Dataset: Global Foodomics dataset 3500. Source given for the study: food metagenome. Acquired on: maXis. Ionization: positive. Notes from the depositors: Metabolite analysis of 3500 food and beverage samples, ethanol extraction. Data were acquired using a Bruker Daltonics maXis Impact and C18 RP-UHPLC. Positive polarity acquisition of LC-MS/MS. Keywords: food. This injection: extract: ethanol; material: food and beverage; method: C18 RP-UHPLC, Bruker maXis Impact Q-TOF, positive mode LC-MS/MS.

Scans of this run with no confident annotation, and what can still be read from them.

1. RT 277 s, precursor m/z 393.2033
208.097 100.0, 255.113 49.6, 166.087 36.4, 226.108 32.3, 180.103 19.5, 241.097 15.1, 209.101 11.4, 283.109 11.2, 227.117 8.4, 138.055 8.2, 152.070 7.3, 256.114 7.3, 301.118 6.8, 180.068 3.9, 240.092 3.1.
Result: By mass alone: 166.087 C9H12NO2+, 152.070 C8H10NO2+, 138.055 C7H8NO2+.

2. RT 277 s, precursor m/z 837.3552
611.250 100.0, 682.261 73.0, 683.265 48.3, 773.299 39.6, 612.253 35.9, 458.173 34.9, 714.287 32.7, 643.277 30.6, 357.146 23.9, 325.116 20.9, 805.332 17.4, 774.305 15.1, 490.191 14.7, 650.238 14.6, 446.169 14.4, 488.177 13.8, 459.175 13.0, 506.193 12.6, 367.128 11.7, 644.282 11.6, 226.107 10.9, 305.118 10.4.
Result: Best ion formula, uncertain: C42H53N4O14+.
Annotated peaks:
  226.107 C11H16NO4+
  305.118 C8H21N2O10+
  325.116 C15H19NO7+•
  357.146 C22H19N3O2+•
  367.128 C20H19N2O5+
  446.169 C22H26N2O8+•
  488.177 C21H30NO12+
  490.191 C21H32NO12+
  506.193 C27H28N3O7+
  682.261 C34H40N3O12+
  683.265 C34H41N3O12+•
  714.287 C35H44N3O13+
  773.299 C40H45N4O12+ (C2H8O2 lost)
  805.332 C41H49N4O13+ (CH4O lost)

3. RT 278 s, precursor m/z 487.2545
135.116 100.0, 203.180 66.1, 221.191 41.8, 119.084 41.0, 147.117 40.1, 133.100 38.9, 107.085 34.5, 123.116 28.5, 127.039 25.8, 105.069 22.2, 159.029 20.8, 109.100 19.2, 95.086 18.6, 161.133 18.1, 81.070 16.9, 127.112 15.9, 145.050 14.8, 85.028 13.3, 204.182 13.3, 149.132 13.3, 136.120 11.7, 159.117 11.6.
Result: By mass alone: 159.117 C12H15+, 147.117 C11H15+, 135.116 C10H15+, 127.112 C8H15O+, 127.039 C6H7O3+, 123.116 C9H15+, 107.085 C8H11+, 105.069 C8H9+, 95.086 C7H11+, 85.028 C4H5O2+, 81.070 C6H9+.

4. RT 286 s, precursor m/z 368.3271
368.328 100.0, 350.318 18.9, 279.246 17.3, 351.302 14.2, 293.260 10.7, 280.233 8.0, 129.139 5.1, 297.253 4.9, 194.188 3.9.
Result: Best ion formula, uncertain: C21H42N3O2+.
Annotated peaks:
  129.139 C7H17N2+
  297.253 C17H33N2O2+ (C4H9N lost)
  350.318 C21H40N3O+ (H2O lost)
  351.302 C21H39N2O2+ (NH3 lost)
  368.328 C21H42N3O2+ precursor

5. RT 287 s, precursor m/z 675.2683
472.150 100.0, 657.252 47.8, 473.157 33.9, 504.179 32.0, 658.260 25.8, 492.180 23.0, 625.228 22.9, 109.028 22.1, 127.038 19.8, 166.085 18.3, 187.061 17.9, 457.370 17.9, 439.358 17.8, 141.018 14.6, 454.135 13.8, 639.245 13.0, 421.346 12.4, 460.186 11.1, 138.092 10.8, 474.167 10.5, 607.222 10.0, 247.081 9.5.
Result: Best ion formula, uncertain: C35H39N4O10+.
Annotated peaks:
  109.028 C6H5O2+
  127.038 C4H5N3O2+•
  138.092 C8H12NO+
  141.018 C6H5O4+
  166.085 C7H10N4O+•
  247.081 C10H15O7+
  454.135 C23H22N2O8+•
  460.186 C26H26N3O5+
  472.150 C26H22N3O6+
  473.157 C23H25N2O9+
  492.180 C31H26NO5+
  504.179 C32H26NO5+
  625.228 C34H33N4O8+ (CH6O2 lost)
  639.245 C35H35N4O8+ (2 H2O lost)

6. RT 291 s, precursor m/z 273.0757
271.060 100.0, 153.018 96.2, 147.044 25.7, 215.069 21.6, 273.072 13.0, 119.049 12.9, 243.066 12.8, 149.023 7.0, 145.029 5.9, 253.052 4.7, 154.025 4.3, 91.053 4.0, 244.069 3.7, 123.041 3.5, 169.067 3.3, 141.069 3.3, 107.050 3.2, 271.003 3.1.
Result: Ion C15H13O5+, likely [M+H]+ of C15H12O5; structure open.
Annotated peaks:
  119.049 C8H7O+
  145.029 C9H5O2+
  147.044 C9H7O2+
  149.023 C8H5O3+
  153.018 C7H5O4+
  215.069 C13H11O3+ (C2H2O2 lost)
  273.072 C15H13O5+ precursor

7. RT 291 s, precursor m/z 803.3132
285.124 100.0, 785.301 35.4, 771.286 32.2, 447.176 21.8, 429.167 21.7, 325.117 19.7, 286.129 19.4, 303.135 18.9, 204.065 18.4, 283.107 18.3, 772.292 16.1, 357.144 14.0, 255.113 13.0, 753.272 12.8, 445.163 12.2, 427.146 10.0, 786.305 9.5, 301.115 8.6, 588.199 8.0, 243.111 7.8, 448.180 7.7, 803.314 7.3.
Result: Precursor loses H2O to 785.301, CH4O to 771.286.

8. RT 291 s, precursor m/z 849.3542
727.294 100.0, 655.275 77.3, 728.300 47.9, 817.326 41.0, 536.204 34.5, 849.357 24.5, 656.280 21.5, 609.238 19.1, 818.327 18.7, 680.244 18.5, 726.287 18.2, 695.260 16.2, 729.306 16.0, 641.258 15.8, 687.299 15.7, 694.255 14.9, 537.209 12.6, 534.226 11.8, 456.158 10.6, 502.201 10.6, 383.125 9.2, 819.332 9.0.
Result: Precursor loses CH4O to 817.326, C6H10O5 to 687.299.

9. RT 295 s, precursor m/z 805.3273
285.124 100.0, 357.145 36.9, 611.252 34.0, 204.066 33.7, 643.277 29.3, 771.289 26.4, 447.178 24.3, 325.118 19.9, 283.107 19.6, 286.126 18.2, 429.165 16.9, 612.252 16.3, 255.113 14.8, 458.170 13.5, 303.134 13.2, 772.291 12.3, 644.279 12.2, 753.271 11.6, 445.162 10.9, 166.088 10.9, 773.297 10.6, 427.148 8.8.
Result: Tentatively Ep-PxB-5, C=CC1=C(C)C(=Cc2[nH]c(C3c4[nH]c(Cc5[nH]c(C=O)c(C)c5CCOC5OC(CO)C(O)C(O)C5O)c(C)c4C(=O)C3C(=O)OC)c(CCC(=O)O)c2C)NC1=O or a related isomer (C41H48N4O13, [M+H]+). This scan alone may not settle the call.
Annotated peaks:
  204.066 C11H10NO3+
  255.113 C15H15N2O2+
  283.107 C16H15N2O3+
  285.124 C16H17N2O3+
  303.134 C16H19N2O4+
  325.118 C18H17N2O4+
  357.145 C19H21N2O5+
  445.162 C22H25N2O8+
  447.178 C25H25N3O5+•
  458.170 C26H24N3O5+
  611.252 C39H35N2O5+
  643.277 C35H39N4O8+
  771.289 C40H43N4O12+ (CH6O lost)
Chance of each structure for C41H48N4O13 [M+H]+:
  Ep-PxB-5, C=CC1=C(C)C(=Cc2[nH]c(C3c4[nH]c(Cc5[nH]c(C=O)c(C)c5CCOC5OC(CO)C(O)C(O)C5O)c(C)c4C(=O)C3C(=O)OC)c(CCC(=O)O)c2C)NC1=O, p=0.31
  not listed, p=0.69

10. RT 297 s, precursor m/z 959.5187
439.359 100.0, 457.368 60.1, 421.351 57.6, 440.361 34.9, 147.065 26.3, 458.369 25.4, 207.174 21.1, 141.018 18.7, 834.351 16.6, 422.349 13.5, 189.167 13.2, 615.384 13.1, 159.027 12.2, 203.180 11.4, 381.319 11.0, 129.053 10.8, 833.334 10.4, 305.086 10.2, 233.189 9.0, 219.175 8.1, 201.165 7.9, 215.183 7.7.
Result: Composition C48H79O19+; not identified further.

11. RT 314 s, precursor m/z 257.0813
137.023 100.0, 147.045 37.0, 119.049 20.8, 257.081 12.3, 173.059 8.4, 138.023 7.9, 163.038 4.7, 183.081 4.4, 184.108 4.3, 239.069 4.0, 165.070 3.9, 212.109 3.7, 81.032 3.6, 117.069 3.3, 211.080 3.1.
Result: Likely isoliquiritigenin, O=C(C=Cc1ccc(O)cc1)c1ccc(O)cc1O or a close isomer (C15H12O4, [M+H]+). Class: Linear 1,3-diarylpropanoids.
Annotated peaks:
  119.049 C8H7O+
  137.023 C7H5O3+
  163.038 C9H7O3+ (C6H6O lost)
  173.059 C11H9O2+ (C4H4O2 lost)
  183.081 C13H11O+ (C2H2O3 lost)
  257.081 C15H13O4+ precursor
Chance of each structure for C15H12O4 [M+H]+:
  isoliquiritigenin, O=C(C=Cc1ccc(O)cc1)c1ccc(O)cc1O, p=0.21
  Liquiritigenin, O=C1CC(c2ccc(O)cc2)Oc2cc(O)ccc21, p=0.12
  not listed, p=0.67

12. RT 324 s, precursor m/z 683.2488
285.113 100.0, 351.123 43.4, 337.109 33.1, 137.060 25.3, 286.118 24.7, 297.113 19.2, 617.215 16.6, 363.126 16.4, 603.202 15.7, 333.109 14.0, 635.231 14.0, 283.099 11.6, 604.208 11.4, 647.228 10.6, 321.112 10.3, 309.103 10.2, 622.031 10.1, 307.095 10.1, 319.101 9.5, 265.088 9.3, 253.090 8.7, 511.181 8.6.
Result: Precursor loses 2 H2O to 647.228. By mass alone: 137.060 C8H9O2+.

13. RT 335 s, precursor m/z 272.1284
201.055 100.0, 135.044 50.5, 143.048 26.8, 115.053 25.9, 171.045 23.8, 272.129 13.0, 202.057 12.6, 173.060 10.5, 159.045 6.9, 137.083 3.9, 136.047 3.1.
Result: Best ion formula, uncertain: C16H18NO3+. This scan alone may not settle the call.
Annotated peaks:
  115.053 C9H7+
  135.044 C8H7O2+
  159.045 C10H7O2+
  173.060 C11H9O2+ (C5H9NO lost)
  201.055 C12H9O3+ (C4H9N lost)
  272.129 C16H18NO3+ precursor

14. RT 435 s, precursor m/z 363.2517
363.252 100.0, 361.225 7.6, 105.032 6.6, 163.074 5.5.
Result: Best ion formula, uncertain: C20H36NaO4+. This scan alone may not settle the call.
Annotated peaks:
  105.032 C5H6NaO+
  163.074 C8H12NaO2+
  363.252 C20H36NaO4+ precursor

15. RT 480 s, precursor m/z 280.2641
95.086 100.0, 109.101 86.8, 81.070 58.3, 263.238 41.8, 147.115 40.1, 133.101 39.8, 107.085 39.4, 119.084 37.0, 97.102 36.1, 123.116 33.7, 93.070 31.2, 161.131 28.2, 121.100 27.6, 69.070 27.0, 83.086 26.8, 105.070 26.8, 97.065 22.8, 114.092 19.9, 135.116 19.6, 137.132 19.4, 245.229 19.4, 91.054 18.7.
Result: Probably FA 18:2 amide, C18H33NO, as [M+H]+.
Annotated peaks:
  69.070 C5H9+
  81.070 C6H9+
  83.086 C6H11+
  91.054 C7H7+
  93.070 C7H9+
  95.086 C7H11+
  97.065 C6H9O+
  97.102 C7H13+
  105.070 C8H9+
  107.085 C8H11+
  109.101 C8H13+
  123.116 C9H15+
  133.101 C10H13+
  135.116 C10H15+
  137.132 C10H17+

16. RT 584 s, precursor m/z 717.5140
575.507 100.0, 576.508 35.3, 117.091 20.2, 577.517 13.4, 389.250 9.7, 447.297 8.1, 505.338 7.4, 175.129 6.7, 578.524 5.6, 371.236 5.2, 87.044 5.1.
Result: By mass alone: 117.091 C6H13O2+, 87.044 C4H7O2+.
